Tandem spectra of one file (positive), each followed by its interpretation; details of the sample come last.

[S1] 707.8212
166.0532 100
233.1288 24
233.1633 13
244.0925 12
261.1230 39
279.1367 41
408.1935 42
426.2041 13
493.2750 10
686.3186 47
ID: No annotation. RT = 8.8 min

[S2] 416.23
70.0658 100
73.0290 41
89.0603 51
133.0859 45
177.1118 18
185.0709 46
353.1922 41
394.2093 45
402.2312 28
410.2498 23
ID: Fragments with one fitting formula: 133.0859 C6H13O3+, 89.0603 C4H9O2+, 73.0290 C3H5O2+, 70.0658 C4H8N+. Commonly read as 133.0859 (polyethylene glycol unit), 89.0603 (polyethylene glycol unit), 70.0658 (proline immonium), though other structures fit. RT = 8.7 min

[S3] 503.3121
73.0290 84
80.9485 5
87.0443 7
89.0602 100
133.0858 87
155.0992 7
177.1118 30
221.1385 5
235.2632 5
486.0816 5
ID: Fragments with one fitting formula: 89.0602 C4H9O2+, 87.0443 C4H7O2+, 73.0290 C3H5O2+. Commonly read as 89.0602 (polyethylene glycol unit), though other structures fit. RT = 8.8 min

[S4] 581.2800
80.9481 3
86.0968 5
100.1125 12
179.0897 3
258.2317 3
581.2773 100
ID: Fragments with one fitting formula: 100.1125 C6H14N+, 86.0968 C5H12N+. Commonly read as 86.0968 (leucine or isoleucine immonium), though other structures fit. RT = 9.0 min

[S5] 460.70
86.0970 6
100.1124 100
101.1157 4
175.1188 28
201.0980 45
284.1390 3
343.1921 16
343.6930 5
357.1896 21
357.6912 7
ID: Fragments with one fitting formula: 100.1124 C6H14N+, 86.0970 C5H12N+. RT = 9.0 min

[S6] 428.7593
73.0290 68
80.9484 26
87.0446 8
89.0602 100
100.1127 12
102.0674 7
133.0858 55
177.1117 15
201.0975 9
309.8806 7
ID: Fragments with one fitting formula: 100.1127 C6H14N+, 89.0602 C4H9O2+, 87.0446 C4H7O2+, 73.0290 C3H5O2+. Commonly read as 89.0602 (polyethylene glycol unit), though other structures fit. RT = 8.7 min

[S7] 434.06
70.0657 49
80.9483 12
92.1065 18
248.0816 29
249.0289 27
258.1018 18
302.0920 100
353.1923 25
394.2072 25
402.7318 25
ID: Fragments with one fitting formula: 70.0657 C4H8N+. Commonly read as 70.0657 (proline immonium), though other structures fit. RT = 8.4 min

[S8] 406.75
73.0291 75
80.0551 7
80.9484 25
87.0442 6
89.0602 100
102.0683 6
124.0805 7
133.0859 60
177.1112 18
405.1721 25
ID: Fragments with one fitting formula: 133.0859 C6H13O3+, 89.0602 C4H9O2+, 87.0442 C4H7O2+, 73.0291 C3H5O2+. Commonly read as 133.0859 (polyethylene glycol unit), 89.0602 (polyethylene glycol unit), though other structures fit. RT = 8.6 min

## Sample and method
Sample origin: Theonella swinhoei
MS platform: Q Exactive
Preparation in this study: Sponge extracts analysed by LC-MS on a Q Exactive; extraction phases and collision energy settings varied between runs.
Sample: material: sponge tissue
Project: Theonella swinhoei (white chemotype)
Repository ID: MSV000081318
